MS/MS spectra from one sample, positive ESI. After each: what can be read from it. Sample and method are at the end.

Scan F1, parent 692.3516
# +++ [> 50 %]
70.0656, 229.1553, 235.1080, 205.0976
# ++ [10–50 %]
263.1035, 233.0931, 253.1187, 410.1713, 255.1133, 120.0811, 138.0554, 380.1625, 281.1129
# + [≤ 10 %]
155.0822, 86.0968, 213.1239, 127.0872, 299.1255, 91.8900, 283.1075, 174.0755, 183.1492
Fragments with one fitting formula: 155.0822 C7H11N2O2+, 138.0554 C7H8NO2+, 127.0872 C6H11N2O+, 120.0811 C8H10N+, 86.0968 C5H12N+, 70.0656 C4H8N+. Commonly read as 70.0656 (proline immonium), though other structures fit. Observed at 5.3 min.

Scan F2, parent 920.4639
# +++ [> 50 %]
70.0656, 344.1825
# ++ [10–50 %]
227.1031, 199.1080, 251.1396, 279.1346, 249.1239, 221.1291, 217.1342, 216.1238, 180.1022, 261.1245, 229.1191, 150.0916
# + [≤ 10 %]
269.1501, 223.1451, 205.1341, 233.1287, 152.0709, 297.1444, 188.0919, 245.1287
Fragments with one fitting formula: 152.0709 C8H10NO2+, 150.0916 C9H12NO+, 70.0656 C4H8N+. Commonly read as 70.0656 (proline immonium), though other structures fit. Observed at 5.3 min.

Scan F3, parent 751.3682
# +++ [> 50 %]
70.0656 [C4H8N+]
# ++ [10–50 %]
169.1339 [C9H17N2O+], 72.0812 [C4H10N+], 136.0761 [C8H10NO+], 233.1291 [C13H17N2O2+], 263.1392 [C14H19N2O3+], 120.0810 [C8H10N+], 261.1242 [C14H17N2O3+]
# + [≤ 10 %]
197.1287 [C10H17N2O2+], 166.0867 [C9H12NO2+], 326.1719 [C15H24N3O5+], 181.0975 [C9H13N2O2+], 86.0968 [C5H12N+], 489.2358, 217.0828, 84.0446, 209.0927, 229.1214, 74.0603, 55.0548, 171.0753, 108.9090
Tentatively CC(C)C(NC(=O)C1CCCN1C(=O)C(N)Cc1ccc(O)cc1)C(=O)NC(CCC(=O)O)C(=O)N1CCCC1C(=O)NC(Cc1ccccc1)C(=O)O or a related isomer (C38H50N6O10, [M+H]+). Observed at 5.3 min.
Possible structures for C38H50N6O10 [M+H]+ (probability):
- CC(C)C(NC(=O)C1CCCN1C(=O)C(N)Cc1ccc(O)cc1)C(=O)NC(CCC(=O)O)C(=O)N1CCCC1C(=O)NC(Cc1ccccc1)C(=O)O (0.63)
- not listed (0.37)

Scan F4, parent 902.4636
# +++ [> 50 %]
229.1553 [C11H21N2O3+], 70.0656 [C4H8N+]
# ++ [10–50 %]
120.0810 [C8H10N+], 212.1034 [C9H14N3O3+], 167.0816 [C8H11N2O2+], 86.0967 [C5H12N+], 184.1083 [C8H14N3O2+], 440.2506, 195.0769 [C9H11N2O3+], 350.1349 [C16H20N3O6+]
# + [≤ 10 %]
332.1262 [C17H14N7O+], 217.0986, 201.1241 [C9H17N2O3+], 207.1137 [C11H15N2O2+], 183.1505, 217.1334, 125.0715, 435.2270, 343.1958, 309.1468, 235.1080, 115.0867
Tentatively CCC(C)C(NC(=O)C1CCCN1C(=O)C(CC(N)=O)NC(=O)C1CCCN1C(=O)C(NC(=O)C(CC(=O)O)NC(=O)C(CO)NC(=O)C(N)Cc1ccccc1)C(C)CC)C(=O)O or a related isomer (C42H63N9O13, [M+H]+). Observed at 5.4 min.
Possible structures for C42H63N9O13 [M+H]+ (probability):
- CCC(C)C(NC(=O)C1CCCN1C(=O)C(CC(N)=O)NC(=O)C1CCCN1C(=O)C(NC(=O)C(CC(=O)O)NC(=O)C(CO)NC(=O)C(N)Cc1ccccc1)C(C)CC)C(=O)O (0.28)
- CCC(C)C(NC(=O)C(CC(=O)O)NC(=O)C(CO)NC(=O)C(N)Cc1ccccc1)C(=O)N1CCCC1C(=O)NC(CC(N)=O)C(=O)N1CCCC1C(=O)NC(CC(C)C)C(=O)O (in silico) (0.03)
- not listed (0.69)

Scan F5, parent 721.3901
# +++ [> 50 %]
70.0656 [C4H8N+], 229.1553 [C11H21N2O3+], 226.1555 [C11H20N3O2+]
# ++ [10–50 %]
155.0817 [C7H11N2O2+], 254.1505 [C12H20N3O3+], 72.0816 [C4H10N+]
# + [≤ 10 %]
394.1747, 129.0663 [C5H9N2O2+], 84.0450 [C4H6NO+], 240.0995 [C11H10N7+], 91.8901, 86.0969 [C5H12N+], 127.0874 [C6H11N2O+], 337.1525, 229.1766 [C9H21N6O+], 465.2461, 120.0819, 129.1026, 580.0411, 212.1037, 260.7663, 183.1506
Ion formula probably C33H53N8O10+. Observed at 5.4 min.

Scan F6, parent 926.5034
# +++ [> 50 %]
70.0656 [C4H8N+]
# ++ [10–50 %]
120.0810 [C8H10N+], 169.1339 [C9H17N2O+], 217.1339 [C13H17N2O+], 72.0813 [C4H10N+], 197.1289 [C10H17N2O2+], 245.1310
# + [≤ 10 %]
98.0603 [C5H8NO+], 91.8902, 126.0555 [C6H8NO2+], 86.0970 [C5H12N+], 758.2061, 274.2321, 269.9201, 167.1174 [C9H15N2O+], 84.0348, 124.8544, 70.9975
Tentatively CCC(C)C(NC(=O)C(Cc1ccccc1)NC(=O)C1CCCN1C(=O)C1CCCN1C(=O)C(N)C(C)C)C(=O)NC(CCC(N)=O)C(=O)N1CCCC1C(=O)NC(CCC(=O)O)C(=O)O or a related isomer (C45H67N9O12, [M+H]+). Observed at 5.4 min.
Possible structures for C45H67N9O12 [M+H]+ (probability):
- CCC(C)C(NC(=O)C(Cc1ccccc1)NC(=O)C1CCCN1C(=O)C1CCCN1C(=O)C(N)C(C)C)C(=O)NC(CCC(N)=O)C(=O)N1CCCC1C(=O)NC(CCC(=O)O)C(=O)O (0.15)
- CC(C)CC(NC(=O)C(Cc1ccccc1)NC(=O)C1CCCN1C(=O)C1CCCN1C(=O)C(N)C(C)C)C(=O)NC(CCC(N)=O)C(=O)N1CCCC1C(=O)NC(CCC(=O)O)C(=O)O (in silico) (0.04)
- not listed (0.81)

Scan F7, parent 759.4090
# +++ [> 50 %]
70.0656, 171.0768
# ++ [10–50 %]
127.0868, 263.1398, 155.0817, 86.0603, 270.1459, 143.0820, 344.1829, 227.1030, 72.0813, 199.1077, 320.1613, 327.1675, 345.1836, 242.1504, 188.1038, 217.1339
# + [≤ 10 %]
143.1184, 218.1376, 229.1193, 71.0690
Fragments with one fitting formula: 171.0768 C7H11N2O3+, 155.0817 C7H11N2O2+, 143.1184 C7H15N2O+, 143.0820 C6H11N2O2+, 127.0868 C6H11N2O+, 86.0603 C4H8NO+, 72.0813 C4H10N+, 70.0656 C4H8N+. Commonly read as 70.0656 (proline immonium), though other structures fit. Observed at 5.4 min.

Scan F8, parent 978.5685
# +++ [> 50 %]
70.0656 [C4H8N+], 326.2076 [C16H28N3O4+], 229.1553 [C11H21N2O3+], 226.1187 [C10H16N3O3+]
# ++ [10–50 %]
115.0869 [C5H11N2O+], 340.1631, 198.1241 [C9H16N3O2+]
# + [≤ 10 %]
86.0964 [C5H12N+], 888.2319, 98.0602 [C5H8NO+], 126.0558 [C6H8NO2+], 200.7801, 325.9109, 469.5419, 236.2951, 53.9423
Ion formula probably C45H76N11O13+. Observed at 5.5 min.

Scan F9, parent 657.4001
# +++ [> 50 %]
360.1925 [C19H26N3O4+], 70.0656 [C4H8N+], 263.1396 [C14H19N2O3+]
# ++ [10–50 %]
199.1441 [C10H19N2O2+], 72.0812 [C4H10N+], 171.1494 [C9H19N2O+]
# + [≤ 10 %]
126.0556 [C6H8NO2+], 169.1342 [C9H17N2O+], 98.0608 [C5H8NO+], 86.0970 [C5H12N+], 91.8880, 197.1291 [C10H17N2O2+], 195.1149, 229.1553 [C11H21N2O3+], 298.2132, 263.1661, 360.1241, 477.9320, 360.9306, 137.8327, 167.1191
Tentatively CC(C)C(N)C(=O)NC(C(=O)NC(C(=O)N1CCCC1C(=O)N1CCCC1C(=O)NC(Cc1ccccc1)C(=O)O)C(C)C)C(C)C or a related isomer (C34H52N6O7, [M+H]+). Observed at 5.5 min.
Possible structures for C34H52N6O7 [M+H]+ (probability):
- CC(C)C(N)C(=O)NC(C(=O)NC(C(=O)N1CCCC1C(=O)N1CCCC1C(=O)NC(Cc1ccccc1)C(=O)O)C(C)C)C(C)C (0.68)
- not listed (0.32)

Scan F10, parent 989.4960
# +++ [> 50 %]
229.1553 [C11H21N2O3+], 70.0656 [C4H8N+]
# ++ [10–50 %]
207.1133 [C11H15N2O2+], 212.1035 [C9H14N3O3+], 440.2515, 167.0820 [C8H11N2O2+], 120.0811 [C8H10N+], 86.0967 [C5H12N+]
# + [≤ 10 %]
235.1084 [C12H15N2O3+], 184.1085 [C8H14N3O2+], 195.0769 [C9H11N2O3+], 309.1458, 183.1495, 125.0711, 275.1757, 203.0667, 162.0916, 87.0554, 326.1715, 157.0607, 264.1349, 322.1402
Ion formula probably C45H69N10O15+. Observed at 5.6 min.

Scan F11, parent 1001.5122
# +++ [> 50 %]
70.0656 [C4H8N+]
# ++ [10–50 %]
183.1500 [C10H19N2O+], 155.0819 [C7H11N2O2+], 230.1134 [C9H16N3O4+], 120.0809 [C8H10N+], 136.0761 [C8H10NO+], 337.2246 [C17H29N4O3+], 233.1292 [C13H17N2O2+], 217.1344 [C13H17N2O+]
# + [≤ 10 %]
261.1245 [C14H17N2O3+], 252.1359, 245.1294 [C14H17N2O2+], 91.8865, 127.0871 [C6H11N2O+], 240.1725, 857.0765, 213.0870 [C9H13N2O4+], 257.1303, 86.0967 [C5H12N+], 215.9692, 202.1904, 614.4045
Tentatively CCC(C)C(NC(=O)C1CCCN1C(=O)CNC(=O)C1CCCN1C(=O)C(Cc1ccccc1)NC(=O)C1CCCN1C(=O)C(N)Cc1ccc(O)cc1)C(=O)N1CCCC1C(=O)NC(CC(N)=O)C(=O)O or a related isomer (C50H68N10O12, [M+H]+). Observed at 5.6 min.
Possible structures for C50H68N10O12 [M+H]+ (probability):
- CCC(C)C(NC(=O)C1CCCN1C(=O)CNC(=O)C1CCCN1C(=O)C(Cc1ccccc1)NC(=O)C1CCCN1C(=O)C(N)Cc1ccc(O)cc1)C(=O)N1CCCC1C(=O)NC(CC(N)=O)C(=O)O (0.41)
- not listed (0.59)

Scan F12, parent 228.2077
# +++ [> 50 %]
72.0812 [C4H10N+], 163.9405
# ++ [10–50 %]
183.1496 [C10H19N2O+ (loss of C2H7N)], 156.1388 [C9H18NO+ (loss of C3H8N2)], 128.9511, 186.9565, 105.9350
# + [≤ 10 %]
204.9654, 181.9512, 135.9456, 55.9350, 118.9432, 146.9615, 211.1084, 61.0111, 88.9683, 123.9461, 160.9763, 71.9297, 214.7671, 71.9423, 102.9385
Ion formula probably C12H26N3O+. This scan alone may not settle the call. Observed at 5.6 min.

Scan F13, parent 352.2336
# +++ [> 50 %]
113.0600 [C6H9O2+]
# ++ [10–50 %]
70.0657, 91.8881
# + [≤ 10 %]
116.0711, 352.2345 [precursor], 307.1771, 255.0987, 162.1567, 158.0025, 86.0971, 60.9099, 54.0509
Likely formula C16H30O7 ([M+NH4]+, ion C16H34NO7+). Observed at 5.6 min.
Possible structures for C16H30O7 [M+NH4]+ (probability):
- C=C(C)C(=O)OCCOCCOCCOCCOCCOCC (0.50)
- not listed (0.50)

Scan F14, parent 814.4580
# +++ [> 50 %]
244.1297 [C10H18N3O4+]
# ++ [10–50 %]
70.0656 [C4H8N+], 147.0768 [C5H11N2O3+], 169.1339 [C9H17N2O+]
# + [≤ 10 %]
72.0812 [C4H10N+], 114.0916 [C6H12NO+], 227.1756 [C12H23N2O2+], 255.1712 [C13H23N2O3+], 311.1966 [C16H27N2O4+], 227.1030 [C10H15N2O4+], 130.0501 [C5H8NO3+], 197.1291 [C10H17N2O2+], 440.2484, 86.0969, 212.1281, 216.1238, 234.1347, 291.1694, 293.1869, 263.1746, 213.1606, 198.1121
Ion formula probably C37H64N7O13+. Observed at 5.6 min.

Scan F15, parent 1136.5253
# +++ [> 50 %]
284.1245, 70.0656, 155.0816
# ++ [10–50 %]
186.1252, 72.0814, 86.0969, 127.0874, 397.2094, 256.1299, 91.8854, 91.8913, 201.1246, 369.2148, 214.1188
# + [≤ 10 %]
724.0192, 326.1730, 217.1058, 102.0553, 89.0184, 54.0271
Fragments with one fitting formula: 155.0816 C7H11N2O2+, 127.0874 C6H11N2O+, 102.0553 C4H8NO2+, 86.0969 C5H12N+, 72.0814 C4H10N+, 70.0656 C4H8N+. Commonly read as 86.0969 (leucine or isoleucine immonium), 70.0656 (proline immonium), though other structures fit. Observed at 5.7 min.

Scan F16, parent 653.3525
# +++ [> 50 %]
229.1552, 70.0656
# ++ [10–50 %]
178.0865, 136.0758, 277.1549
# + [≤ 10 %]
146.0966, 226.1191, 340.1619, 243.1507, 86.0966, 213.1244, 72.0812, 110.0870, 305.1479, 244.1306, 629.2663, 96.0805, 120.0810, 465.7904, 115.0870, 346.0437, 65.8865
Fragments with one fitting formula: 146.0966 C10H12N+, 136.0758 C8H10NO+, 86.0966 C5H12N+, 72.0812 C4H10N+, 70.0656 C4H8N+. Commonly read as 136.0758 (tyrosine immonium), 70.0656 (proline immonium), though other structures fit. Observed at 5.7 min.

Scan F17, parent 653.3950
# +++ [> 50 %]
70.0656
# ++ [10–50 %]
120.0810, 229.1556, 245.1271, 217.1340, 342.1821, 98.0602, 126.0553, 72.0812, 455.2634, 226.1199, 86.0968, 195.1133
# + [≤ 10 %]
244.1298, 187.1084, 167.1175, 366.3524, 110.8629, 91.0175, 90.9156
Fragments with one fitting formula: 126.0553 C6H8NO2+, 120.0810 C8H10N+, 98.0602 C5H8NO+, 86.0968 C5H12N+, 72.0812 C4H10N+, 70.0656 C4H8N+. Commonly read as 120.0810 (phenylalanine immonium), 70.0656 (proline immonium), though other structures fit. Observed at 5.8 min.

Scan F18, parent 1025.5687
# +++ [> 50 %]
70.0656 [C4H8N+], 120.0810 [C8H10N+]
# ++ [10–50 %]
217.1341 [C13H17N2O+], 98.0603 [C5H8NO+], 245.1297 [C14H17N2O2+], 72.0812 [C4H10N+], 126.0552 [C6H8NO2+], 342.1821 [C19H24N3O3+], 171.1496 [C9H19N2O+], 195.1134 [C10H15N2O2+], 245.1115
# + [≤ 10 %]
86.0967 [C5H12N+], 148.0606 [C5H10NO4+], 199.1445 [C10H19N2O2+], 209.0926 [C10H13N2O3+], 167.1181 [C9H15N2O+], 355.1623, 181.0972 [C9H13N2O2+], 427.2710, 455.2652, 84.0446 [C4H6NO+], 101.0710 [C4H9N2O+]
Ion formula probably C50H77N10O13+. Observed at 5.8 min.

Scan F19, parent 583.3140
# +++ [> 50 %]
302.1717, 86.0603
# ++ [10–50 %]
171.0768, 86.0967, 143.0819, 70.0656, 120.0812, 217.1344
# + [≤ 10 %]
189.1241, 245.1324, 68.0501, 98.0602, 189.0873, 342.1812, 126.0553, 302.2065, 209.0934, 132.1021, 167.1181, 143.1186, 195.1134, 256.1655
Fragments with one fitting formula: 171.0768 C7H11N2O3+, 143.0819 C6H11N2O2+, 120.0812 C8H10N+, 98.0602 C5H8NO+, 86.0967 C5H12N+, 86.0603 C4H8NO+, 70.0656 C4H8N+, 68.0501 C4H6N+. Commonly read as 86.0967 (leucine or isoleucine immonium), 70.0656 (proline immonium), though other structures fit. Candidate ion formulas, none certain: C31H43N4O7+ (95% of fragment height). Observed at 5.8 min.

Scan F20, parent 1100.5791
# +++ [> 50 %]
70.0656 [C4H8N+]
# ++ [10–50 %]
183.1496 [C10H19N2O+], 155.0818 [C7H11N2O2+], 230.1140 [C9H16N3O4+], 217.1341 [C13H17N2O+], 337.2243 [C17H29N4O3+], 136.0760 [C8H10NO+], 235.1446 [C13H19N2O2+], 252.1346 [C12H18N3O3+], 245.1286 [C14H17N2O2+]
# + [≤ 10 %]
263.1394 [C14H19N2O3+], 365.2189, 240.1714 [C12H22N3O2+], 120.0812 [C8H10N+], 127.0866 [C6H11N2O+], 72.0813 [C4H10N+], 213.0876 [C9H13N2O4+], 133.0612, 169.1339, 183.0768, 211.1450, 86.0966
Tentatively CCC(C)C(NC(=O)C1CCCN1C(=O)CNC(=O)C1CCCN1C(=O)C(Cc1ccccc1)NC(=O)C1CCCN1C(=O)C(Cc1ccc(O)cc1)NC(=O)C(N)C(C)C)C(=O)N1CCCC1C(=O)NC(CC(N)=O)C(=O)O or a related isomer (C55H77N11O13, [M+H]+). Observed at 5.8 min.
Possible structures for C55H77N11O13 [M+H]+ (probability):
- CCC(C)C(NC(=O)C1CCCN1C(=O)CNC(=O)C1CCCN1C(=O)C(Cc1ccccc1)NC(=O)C1CCCN1C(=O)C(Cc1ccc(O)cc1)NC(=O)C(N)C(C)C)C(=O)N1CCCC1C(=O)NC(CC(N)=O)C(=O)O (0.56)
- not listed (0.44)

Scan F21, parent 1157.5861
# +++ [> 50 %]
70.0656 [C4H8N+], 229.1552 [C11H21N2O3+]
# ++ [10–50 %]
212.1034 [C9H14N3O3+], 120.0811 [C8H10N+], 167.0820 [C8H11N2O2+], 141.1026 [C7H13N2O+]
# + [≤ 10 %]
207.1136 [C11H15N2O2+], 157.0977 [C7H13N2O2+], 169.0982 [C8H13N2O2+], 185.0927 [C8H13N2O3+], 86.0968 [C5H12N+], 314.1513 [C17H20N3O3+], 209.1655 [C12H21N2O+], 238.1198 [C11H16N3O3+], 195.0772 [C9H11N2O3+], 184.1084 [C8H14N3O2+], 256.1305, 309.1456, 112.1121 [C7H14N+], 235.1090, 91.8915, 440.2521
Ion formula probably C53H81N12O17+. Observed at 5.8 min.

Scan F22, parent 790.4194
# +++ [> 50 %]
70.0656 [C4H8N+], 229.1550 [C11H21N2O3+]
# ++ [10–50 %]
136.0759 [C8H10NO+], 120.0809 [C8H10N+], 155.0817 [C7H11N2O2+], 233.1288 [C13H17N2O2+], 383.2322, 286.1777, 127.0868 [C6H11N2O+]
# + [≤ 10 %]
261.1254, 217.1344 [C13H17N2O+], 183.1500 [C10H19N2O+], 86.0967 [C5H12N+], 91.8870, 267.2617, 245.1293 [C14H17N2O2+], 116.0714 [C5H10NO2+], 531.5618, 331.7422, 214.2370, 255.8598, 67.9834
Tentatively CCC(C)C(NC(=O)C1CCCN1C(=O)CNC(=O)C1CCCN1C(=O)C(Cc1ccccc1)NC(=O)C1CCCN1C(=O)C(N)Cc1ccc(O)cc1)C(=O)O or a related isomer (C41H55N7O9, [M+H]+). Observed at 5.9 min.
Possible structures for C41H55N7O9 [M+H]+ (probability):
- CCC(C)C(NC(=O)C1CCCN1C(=O)CNC(=O)C1CCCN1C(=O)C(Cc1ccccc1)NC(=O)C1CCCN1C(=O)C(N)Cc1ccc(O)cc1)C(=O)O (0.70)
- CC(C)CC(NC(=O)C1CCCN1C(=O)CNC(=O)C1CCCN1C(=O)C(Cc1ccccc1)NC(=O)C1CCCN1C(=O)C(N)Cc1ccc(O)cc1)C(=O)O (in silico) (0.03)
- not listed (0.27)

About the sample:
Species: Bacteroides thetaiotaomicron
Instrument: Q Exactive
Study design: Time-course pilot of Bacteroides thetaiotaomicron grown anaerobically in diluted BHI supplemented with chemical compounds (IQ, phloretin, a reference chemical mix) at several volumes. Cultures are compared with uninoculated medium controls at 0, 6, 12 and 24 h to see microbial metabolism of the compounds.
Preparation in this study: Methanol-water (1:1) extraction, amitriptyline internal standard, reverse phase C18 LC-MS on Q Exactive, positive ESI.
Medium: diluted BHI
Strain: VPI-5482
Treatment: IQ
Time: 24 h
Extract: methanol-water (1:1)
Method: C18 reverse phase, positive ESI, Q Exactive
Material: culture supernatant
Setting: anaerobic
Dose: 10 uL
Data set: Bacteroides thetaiotaomicron
